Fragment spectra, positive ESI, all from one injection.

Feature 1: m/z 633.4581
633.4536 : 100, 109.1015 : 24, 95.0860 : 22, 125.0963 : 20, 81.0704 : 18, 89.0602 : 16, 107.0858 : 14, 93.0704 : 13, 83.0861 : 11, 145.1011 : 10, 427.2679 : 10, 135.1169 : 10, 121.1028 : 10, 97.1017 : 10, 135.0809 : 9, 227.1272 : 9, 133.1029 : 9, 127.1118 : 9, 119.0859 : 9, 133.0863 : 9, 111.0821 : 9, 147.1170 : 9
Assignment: Best ion formula, uncertain: C32H66NaO10+. Another ion of the same compound would help confirm this. Eluted at 347 s.
Peak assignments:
  81.0704 C6H9+
  83.0861 C6H11+
  89.0602 C4H9O2+
  93.0704 C7H9+
  95.0860 C7H11+
  97.1017 C7H13+
  107.0858 C8H11+
  109.1015 C8H13+
  119.0859 C9H11+
  127.1118 C8H15O+
  135.1169 C10H15+
  145.1011 C11H13+
  147.1170 C11H15+
  227.1272 C12H19O4+
  633.4536 C32H66NaO10+ (precursor)

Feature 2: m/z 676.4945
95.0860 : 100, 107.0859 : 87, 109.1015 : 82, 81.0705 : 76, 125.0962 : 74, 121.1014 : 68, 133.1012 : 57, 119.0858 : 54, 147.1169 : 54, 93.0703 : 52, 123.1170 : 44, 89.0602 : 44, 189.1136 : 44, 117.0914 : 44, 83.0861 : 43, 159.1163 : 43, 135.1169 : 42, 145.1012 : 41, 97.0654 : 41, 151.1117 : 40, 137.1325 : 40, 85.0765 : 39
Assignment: Small ions: 159.1163 C12H15+, 147.1169 C11H15+, 145.1012 C11H13+, 137.1325 C10H17+, 135.1169 C10H15+, 123.1170 C9H15+, 119.0858 C9H11+, 117.0914 C6H13O2+, 109.1015 C8H13+, 107.0859 C8H11+, 97.0654 C6H9O+, 95.0860 C7H11+, 93.0703 C7H9+, 89.0602 C4H9O2+, 85.0765 C4H9N2+, 83.0861 C6H11+, 81.0705 C6H9+. No confident formula. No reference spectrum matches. Eluted at 347 s.

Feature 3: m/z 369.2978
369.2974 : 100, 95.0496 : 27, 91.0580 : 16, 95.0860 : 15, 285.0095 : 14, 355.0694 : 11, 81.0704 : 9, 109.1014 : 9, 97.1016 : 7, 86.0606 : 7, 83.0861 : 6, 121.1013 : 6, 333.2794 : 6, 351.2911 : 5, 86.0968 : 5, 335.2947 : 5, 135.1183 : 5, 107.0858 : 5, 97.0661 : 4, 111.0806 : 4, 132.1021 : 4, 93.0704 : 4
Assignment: Small ions: 132.1021 C6H14NO2+, 111.0806 C7H11O+, 109.1014 C8H13+, 107.0858 C8H11+, 97.1016 C7H13+, 95.0860 C7H11+, 95.0496 C6H7O+, 93.0704 C7H9+, 86.0968 C5H12N+, 86.0606 C4H8NO+, 83.0861 C6H11+, 81.0704 C6H9+. No confident formula. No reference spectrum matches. Eluted at 347 s.

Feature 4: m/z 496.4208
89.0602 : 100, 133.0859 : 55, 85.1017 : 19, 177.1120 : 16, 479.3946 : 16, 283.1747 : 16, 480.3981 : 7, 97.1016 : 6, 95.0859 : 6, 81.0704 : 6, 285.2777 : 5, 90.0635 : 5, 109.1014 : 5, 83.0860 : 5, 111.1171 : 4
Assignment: Tentatively 3,6,9,12,15,18-Hexaoxadotriacontan-1-ol, CCCCCCCCCCCCCCOCCOCCOCCOCCOCCOCCO or a related isomer (C26H54O7, [M+NH4]+). Class: Organooxygen compounds. Eluted at 348 s.
Peak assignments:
  81.0704 C6H9+
  83.0860 C6H11+
  85.1017 C6H13+
  95.0859 C7H11+
  97.1016 C7H13+
  109.1014 C8H13+
  111.1171 C8H15+
  283.1747 C12H27O7+
  479.3946 C26H55O7+ loss of NH3
Candidates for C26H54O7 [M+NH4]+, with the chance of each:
  3,6,9,12,15,18-Hexaoxadotriacontan-1-ol, CCCCCCCCCCCCCCOCCOCCOCCOCCOCCOCCO: 0.57
  other: 0.43

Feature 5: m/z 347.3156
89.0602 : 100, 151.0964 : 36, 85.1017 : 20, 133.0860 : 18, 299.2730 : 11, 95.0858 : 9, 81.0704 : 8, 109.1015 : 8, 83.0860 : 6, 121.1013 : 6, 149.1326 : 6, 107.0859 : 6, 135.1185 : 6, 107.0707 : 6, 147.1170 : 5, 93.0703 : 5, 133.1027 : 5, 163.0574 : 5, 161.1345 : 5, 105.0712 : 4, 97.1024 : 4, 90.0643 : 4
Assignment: Tentatively 2-[2-(2-tetradecoxyethoxy)ethoxy]ethanol, CCCCCCCCCCCCCCOCCOCCOCCO or a related isomer (C20H42O4, [M+H]+). Class: Organooxygen compounds. Eluted at 349 s.
Peak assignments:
  81.0704 C6H9+
  83.0860 C6H11+
  85.1017 C6H13+
  93.0703 C7H9+
  95.0858 C7H11+
  107.0707 C4H11O3+
  107.0859 C8H11+
  109.1015 C8H13+
  147.1170 C11H15+
  149.1326 C11H17+
  151.0964 C6H15O4+
Candidates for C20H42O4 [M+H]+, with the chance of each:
  2-[2-(2-tetradecoxyethoxy)ethoxy]ethanol, CCCCCCCCCCCCCCOCCOCCOCCO: 0.68
  other: 0.32

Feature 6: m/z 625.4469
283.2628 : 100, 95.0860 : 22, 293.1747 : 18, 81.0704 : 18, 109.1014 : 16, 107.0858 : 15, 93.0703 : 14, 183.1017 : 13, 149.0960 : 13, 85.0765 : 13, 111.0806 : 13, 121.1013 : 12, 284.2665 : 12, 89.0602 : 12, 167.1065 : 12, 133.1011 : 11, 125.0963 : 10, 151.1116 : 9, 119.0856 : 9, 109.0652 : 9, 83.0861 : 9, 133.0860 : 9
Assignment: Tentative formulas, best first: C39H61O6+, score 0.67. If right, neutral C39H60O6, [M+H]+. If C39H61O6+: assigned ions: 293.1747 C17H25O4+, 283.2628 C18H35O2+, 183.1017 C10H15O3+, 167.1065 C10H15O2+, 151.1116 C10H15O+, 119.0856 C9H11+, 111.0806 C7H11O+, 109.1014 C8H13+, 109.0652 C7H9O+, 107.0858 C8H11+, 95.0860 C7H11+, 93.0703 C7H9+, 83.0861 C6H11+, 81.0704 C6H9+. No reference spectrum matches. Eluted at 349 s.

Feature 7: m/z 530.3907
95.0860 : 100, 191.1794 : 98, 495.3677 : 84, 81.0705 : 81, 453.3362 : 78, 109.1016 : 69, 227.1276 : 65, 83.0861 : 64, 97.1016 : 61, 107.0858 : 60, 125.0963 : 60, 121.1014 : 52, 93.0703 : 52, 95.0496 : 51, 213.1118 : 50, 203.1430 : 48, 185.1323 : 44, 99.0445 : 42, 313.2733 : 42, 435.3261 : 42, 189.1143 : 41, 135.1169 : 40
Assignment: Small ions: 135.1169 C10H15+, 109.1016 C8H13+, 107.0858 C8H11+, 99.0445 C5H7O2+, 97.1016 C7H13+, 95.0860 C7H11+, 95.0496 C6H7O+, 93.0703 C7H9+, 83.0861 C6H11+, 81.0705 C6H9+. No confident formula. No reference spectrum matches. Eluted at 350 s.

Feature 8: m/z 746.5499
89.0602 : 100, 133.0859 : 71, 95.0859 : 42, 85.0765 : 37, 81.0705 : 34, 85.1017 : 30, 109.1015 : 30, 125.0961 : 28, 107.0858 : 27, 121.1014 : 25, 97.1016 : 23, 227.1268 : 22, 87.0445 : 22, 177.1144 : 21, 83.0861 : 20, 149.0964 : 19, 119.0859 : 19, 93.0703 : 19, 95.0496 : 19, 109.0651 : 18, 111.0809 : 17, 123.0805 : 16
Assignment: Small ions: 119.0859 C9H11+, 111.0809 C7H11O+, 109.1015 C8H13+, 109.0651 C7H9O+, 107.0858 C8H11+, 97.1016 C7H13+, 95.0859 C7H11+, 95.0496 C6H7O+, 93.0703 C7H9+, 89.0602 C4H9O2+, 87.0445 C4H7O2+, 85.1017 C6H13+, 85.0765 C4H9N2+, 83.0861 C6H11+, 81.0705 C6H9+. No confident formula. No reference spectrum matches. Eluted at 350 s.

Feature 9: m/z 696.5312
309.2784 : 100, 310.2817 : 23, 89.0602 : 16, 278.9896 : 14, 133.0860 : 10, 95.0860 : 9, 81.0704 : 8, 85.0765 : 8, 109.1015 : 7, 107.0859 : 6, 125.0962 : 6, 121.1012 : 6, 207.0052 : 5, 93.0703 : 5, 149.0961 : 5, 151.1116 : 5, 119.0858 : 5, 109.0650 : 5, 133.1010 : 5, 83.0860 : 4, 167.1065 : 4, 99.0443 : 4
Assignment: Small ions: 119.0858 C9H11+, 109.1015 C8H13+, 107.0859 C8H11+, 95.0860 C7H11+, 93.0703 C7H9+, 89.0602 C4H9O2+, 85.0765 C4H9N2+, 81.0704 C6H9+. No confident formula. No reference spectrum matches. Eluted at 350 s.

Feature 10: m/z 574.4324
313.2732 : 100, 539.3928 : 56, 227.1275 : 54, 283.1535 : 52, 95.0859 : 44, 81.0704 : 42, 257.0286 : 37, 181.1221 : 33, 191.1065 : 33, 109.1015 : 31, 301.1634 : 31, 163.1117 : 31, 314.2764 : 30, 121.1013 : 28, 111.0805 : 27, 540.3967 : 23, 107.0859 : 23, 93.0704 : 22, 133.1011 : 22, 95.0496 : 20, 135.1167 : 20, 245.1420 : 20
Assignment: Small ions: 135.1167 C10H15+, 109.1015 C8H13+, 107.0859 C8H11+, 95.0859 C7H11+, 95.0496 C6H7O+, 93.0704 C7H9+, 81.0704 C6H9+. Tentative formulas, best first: C31H60NO8+, score 0.30. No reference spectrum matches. Eluted at 351 s.

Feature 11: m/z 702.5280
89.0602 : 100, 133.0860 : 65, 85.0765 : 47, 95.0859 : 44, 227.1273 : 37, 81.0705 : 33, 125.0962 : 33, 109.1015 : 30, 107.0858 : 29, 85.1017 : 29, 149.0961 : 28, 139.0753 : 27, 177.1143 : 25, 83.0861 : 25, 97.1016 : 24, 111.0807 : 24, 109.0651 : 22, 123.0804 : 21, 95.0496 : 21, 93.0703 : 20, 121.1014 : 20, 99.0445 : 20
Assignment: Small ions: 111.0807 C7H11O+, 109.1015 C8H13+, 109.0651 C7H9O+, 107.0858 C8H11+, 99.0445 C5H7O2+, 97.1016 C7H13+, 95.0859 C7H11+, 95.0496 C6H7O+, 93.0703 C7H9+, 89.0602 C4H9O2+, 85.1017 C6H13+, 85.0765 C4H9N2+, 83.0861 C6H11+, 81.0705 C6H9+. No confident formula. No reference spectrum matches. Eluted at 351 s.

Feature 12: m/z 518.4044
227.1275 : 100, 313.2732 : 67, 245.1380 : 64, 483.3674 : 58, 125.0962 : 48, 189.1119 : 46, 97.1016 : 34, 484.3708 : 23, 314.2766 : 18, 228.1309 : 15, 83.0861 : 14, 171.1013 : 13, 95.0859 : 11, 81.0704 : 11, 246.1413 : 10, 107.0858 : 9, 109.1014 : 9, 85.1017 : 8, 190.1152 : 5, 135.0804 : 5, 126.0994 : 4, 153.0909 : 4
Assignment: Best ion formula, uncertain: C28H56NO7+. Eluted at 351 s.
Peak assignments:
  81.0704 C6H9+
  83.0861 C6H11+
  85.1017 C6H13+
  95.0859 C7H11+
  97.1016 C7H13+
  107.0858 C8H11+
  109.1014 C8H13+
  171.1013 C9H15O3+
  189.1119 C9H17O4+
  227.1275 C12H19O4+
  245.1380 C12H21O5+
  313.2732 C19H37O3+
  483.3674 C28H51O6+ loss of H2O + NH3

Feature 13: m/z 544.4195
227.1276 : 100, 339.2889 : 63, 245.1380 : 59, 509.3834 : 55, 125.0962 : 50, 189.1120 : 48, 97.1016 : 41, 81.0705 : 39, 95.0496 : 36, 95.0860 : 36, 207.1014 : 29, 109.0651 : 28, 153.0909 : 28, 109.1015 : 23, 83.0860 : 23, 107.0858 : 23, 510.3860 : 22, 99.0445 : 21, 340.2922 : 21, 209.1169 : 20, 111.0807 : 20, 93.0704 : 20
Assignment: Best ion formula, uncertain: C30H58NO7+. Eluted at 351 s.
Peak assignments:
  81.0705 C6H9+
  83.0860 C6H11+
  93.0704 C7H9+
  95.0496 C6H7O+
  95.0860 C7H11+
  97.1016 C7H13+
  99.0445 C5H7O2+
  107.0858 C8H11+
  109.0651 C7H9O+
  109.1015 C8H13+
  111.0807 C7H11O+
  189.1120 C9H17O4+
  207.1014 C12H15O3+
  209.1169 C12H17O3+
  227.1276 C12H19O4+
  245.1380 C12H21O5+
  339.2889 C21H39O3+
  509.3834 C30H53O6+ loss of H2O + NH3

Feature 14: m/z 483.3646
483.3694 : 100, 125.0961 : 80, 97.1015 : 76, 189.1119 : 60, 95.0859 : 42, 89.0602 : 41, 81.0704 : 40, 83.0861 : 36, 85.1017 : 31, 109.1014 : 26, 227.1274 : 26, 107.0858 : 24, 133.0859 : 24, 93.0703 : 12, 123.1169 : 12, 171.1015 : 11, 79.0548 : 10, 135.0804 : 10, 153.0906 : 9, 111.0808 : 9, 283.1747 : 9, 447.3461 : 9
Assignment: Neutral losses: 2 H2O to 447.3461. Small ions: 123.1169 C9H15+, 111.0808 C7H11O+, 109.1014 C8H13+, 107.0858 C8H11+, 97.1015 C7H13+, 95.0859 C7H11+, 93.0703 C7H9+, 89.0602 C4H9O2+, 85.1017 C6H13+, 83.0861 C6H11+, 81.0704 C6H9+, 79.0548 C6H7+. No confident formula. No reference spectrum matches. Eluted at 351 s.

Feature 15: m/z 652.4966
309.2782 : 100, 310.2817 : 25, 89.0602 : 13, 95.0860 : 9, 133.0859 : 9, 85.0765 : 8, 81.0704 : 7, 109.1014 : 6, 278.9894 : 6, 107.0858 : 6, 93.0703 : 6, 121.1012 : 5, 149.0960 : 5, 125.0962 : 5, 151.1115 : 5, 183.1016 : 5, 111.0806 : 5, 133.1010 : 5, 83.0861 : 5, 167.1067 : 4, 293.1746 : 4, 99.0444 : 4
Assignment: Likely formula C34H66O10 ([M+NH4]+, ion C34H70NO10+). A better scan would help confirm this. Eluted at 352 s.
Peak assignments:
  81.0704 C6H9+
  83.0861 C6H11+
  93.0703 C7H9+
  95.0860 C7H11+
  99.0444 C5H7O2+
  107.0858 C8H11+
  109.1014 C8H13+
  111.0806 C7H11O+
  151.1115 C10H15O+
  167.1067 C10H15O2+
  183.1016 C10H15O3+
  293.1746 C17H25O4+
  309.2782 C20H37O2+
Candidates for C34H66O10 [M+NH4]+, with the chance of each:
  CCCCCCCCC=CCCCCCCCC(=O)OCCOCCOCCOCCOCCOCCOCCOCCO: 0.36
  other: 0.64

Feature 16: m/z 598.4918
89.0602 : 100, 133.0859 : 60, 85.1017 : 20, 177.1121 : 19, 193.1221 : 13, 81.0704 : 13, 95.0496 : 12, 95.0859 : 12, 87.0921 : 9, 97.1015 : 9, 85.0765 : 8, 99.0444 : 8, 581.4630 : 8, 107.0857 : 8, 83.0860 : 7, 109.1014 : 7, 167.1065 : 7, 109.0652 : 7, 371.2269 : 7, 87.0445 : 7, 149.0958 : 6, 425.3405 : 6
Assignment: Tentatively CCCCCCCCCCCCCCCOCCOCCOCCOCCOCCOCCOCCOCCO or a related isomer (C31H64O9, [M+NH4]+). Class: Organooxygen compounds. Eluted at 352 s.
Peak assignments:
  81.0704 C6H9+
  83.0860 C6H11+
  85.1017 C6H13+
  87.0445 C4H7O2+
  95.0496 C6H7O+
  95.0859 C7H11+
  97.1015 C7H13+
  99.0444 C5H7O2+
  107.0857 C8H11+
  109.0652 C7H9O+
  109.1014 C8H13+
  167.1065 C10H15O2+
  193.1221 C12H17O2+
  371.2269 C16H35O9+
  581.4630 C31H65O9+ loss of NH3
Candidates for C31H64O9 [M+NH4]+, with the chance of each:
  CCCCCCCCCCCCCCCOCCOCCOCCOCCOCCOCCOCCOCCO: 0.35
  other: 0.65

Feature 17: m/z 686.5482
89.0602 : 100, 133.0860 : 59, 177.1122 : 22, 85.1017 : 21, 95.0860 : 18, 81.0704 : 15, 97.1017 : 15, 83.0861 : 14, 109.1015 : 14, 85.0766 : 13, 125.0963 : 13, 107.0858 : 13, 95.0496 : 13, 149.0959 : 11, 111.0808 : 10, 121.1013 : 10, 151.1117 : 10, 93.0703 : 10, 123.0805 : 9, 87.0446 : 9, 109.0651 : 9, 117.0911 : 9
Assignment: Small ions: 117.0911 C6H13O2+, 111.0808 C7H11O+, 109.1015 C8H13+, 109.0651 C7H9O+, 107.0858 C8H11+, 97.1017 C7H13+, 95.0860 C7H11+, 95.0496 C6H7O+, 93.0703 C7H9+, 89.0602 C4H9O2+, 87.0446 C4H7O2+, 85.1017 C6H13+, 85.0766 C4H9N2+, 83.0861 C6H11+, 81.0704 C6H9+. No confident formula. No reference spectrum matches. Eluted at 352 s.

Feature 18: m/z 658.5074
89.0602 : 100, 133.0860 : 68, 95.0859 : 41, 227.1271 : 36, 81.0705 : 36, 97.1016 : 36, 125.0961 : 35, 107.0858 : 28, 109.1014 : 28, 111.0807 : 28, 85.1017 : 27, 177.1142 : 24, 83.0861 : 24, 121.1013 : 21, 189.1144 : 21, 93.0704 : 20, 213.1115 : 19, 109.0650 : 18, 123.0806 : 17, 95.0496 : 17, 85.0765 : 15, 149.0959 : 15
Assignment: Best ion formula, uncertain: C33H72NO11+. A better scan would help confirm this. Eluted at 352 s.
Peak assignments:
  81.0705 C6H9+
  83.0861 C6H11+
  85.1017 C6H13+
  89.0602 C4H9O2+
  93.0704 C7H9+
  95.0496 C6H7O+
  95.0859 C7H11+
  97.1016 C7H13+
  107.0858 C8H11+
  109.0650 C7H9O+
  109.1014 C8H13+
  111.0807 C7H11O+
  177.1142 C11H15NO+•
  189.1144 C12H15NO+•
  213.1115 C11H17O4+
  227.1271 C12H19O4+

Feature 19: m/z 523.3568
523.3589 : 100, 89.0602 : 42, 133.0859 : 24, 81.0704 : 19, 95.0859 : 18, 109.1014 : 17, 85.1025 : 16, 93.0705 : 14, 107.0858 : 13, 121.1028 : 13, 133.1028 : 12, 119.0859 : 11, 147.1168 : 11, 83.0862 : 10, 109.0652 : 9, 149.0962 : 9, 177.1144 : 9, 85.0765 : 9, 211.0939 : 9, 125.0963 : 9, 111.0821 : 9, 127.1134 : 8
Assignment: Best ion formula, uncertain: C28H52NaO7+. Eluted at 353 s.
Peak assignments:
  81.0704 C6H9+
  83.0862 C6H11+
  93.0705 C7H9+
  95.0859 C7H11+
  107.0858 C8H11+
  109.0652 C7H9O+
  109.1014 C8H13+
  119.0859 C9H11+
  147.1168 C11H15+
  211.0939 C9H16NaO4+
  523.3589 C28H52NaO7+ (precursor)

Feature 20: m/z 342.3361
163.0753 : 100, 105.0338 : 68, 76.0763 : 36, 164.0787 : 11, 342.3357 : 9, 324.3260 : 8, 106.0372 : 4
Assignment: Likely formula C21H43NO2 ([M+H]+, ion C21H44NO2+). Eluted at 353 s.

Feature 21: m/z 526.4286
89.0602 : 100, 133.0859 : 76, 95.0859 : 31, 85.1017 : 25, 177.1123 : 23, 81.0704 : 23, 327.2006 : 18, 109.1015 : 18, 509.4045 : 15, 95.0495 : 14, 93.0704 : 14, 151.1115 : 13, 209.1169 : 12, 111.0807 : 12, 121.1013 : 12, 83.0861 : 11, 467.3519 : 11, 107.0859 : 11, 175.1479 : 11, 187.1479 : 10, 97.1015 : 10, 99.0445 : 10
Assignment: Best ion formula, uncertain: C27H60NO8+. A better scan would help confirm this. Eluted at 353 s.
Peak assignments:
  81.0704 C6H9+
  83.0861 C6H11+
  85.1017 C6H13+
  93.0704 C7H9+
  95.0495 C6H7O+
  95.0859 C7H11+
  97.1015 C7H13+
  99.0445 C5H7O2+
  107.0859 C8H11+
  109.1015 C8H13+
  111.0807 C7H11O+
  151.1115 C10H15O+
  175.1479 C13H19+
  187.1479 C14H19+
  209.1169 C12H17O3+
  327.2006 C14H31O8+
  509.4045 C27H57O8+ loss of NH3
Candidates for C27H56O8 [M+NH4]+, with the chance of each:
  CCCCCCCCCCCCCOCCOCCOCCOCCOCCOCCOCCO: 0.12
  CCCCCCCCCCCC(C)OCCOCCOCCOCCOCCOCCOCCO (in silico): 0.06
  other: 0.82

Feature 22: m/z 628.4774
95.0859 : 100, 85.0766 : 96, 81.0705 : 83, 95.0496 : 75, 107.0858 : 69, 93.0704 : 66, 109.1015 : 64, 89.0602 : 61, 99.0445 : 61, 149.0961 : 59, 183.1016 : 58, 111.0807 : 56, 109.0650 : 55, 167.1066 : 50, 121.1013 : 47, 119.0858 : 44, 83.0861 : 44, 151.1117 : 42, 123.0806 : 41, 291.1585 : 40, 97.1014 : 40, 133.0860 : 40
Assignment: Likely formula C35H62O8 ([M+NH4]+, ion C35H66NO8+). Eluted at 353 s.
Peak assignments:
  81.0705 C6H9+
  83.0861 C6H11+
  93.0704 C7H9+
  95.0496 C6H7O+
  95.0859 C7H11+
  97.1014 C7H13+
  99.0445 C5H7O2+
  107.0858 C8H11+
  109.0650 C7H9O+
  109.1015 C8H13+
  111.0807 C7H11O+
  119.0858 C9H11+
  151.1117 C10H15O+
  167.1066 C10H15O2+
  183.1016 C10H15O3+
  291.1585 C17H23O4+

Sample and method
Source given for the study: drinking fountain
Acquired on: Q Exactive
Preparation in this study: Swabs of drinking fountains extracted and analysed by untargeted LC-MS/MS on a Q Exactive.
Setting: public drinking fountain
Material: drinking fountain swab
Data set: Wide MS Course Human Habitat Group 5
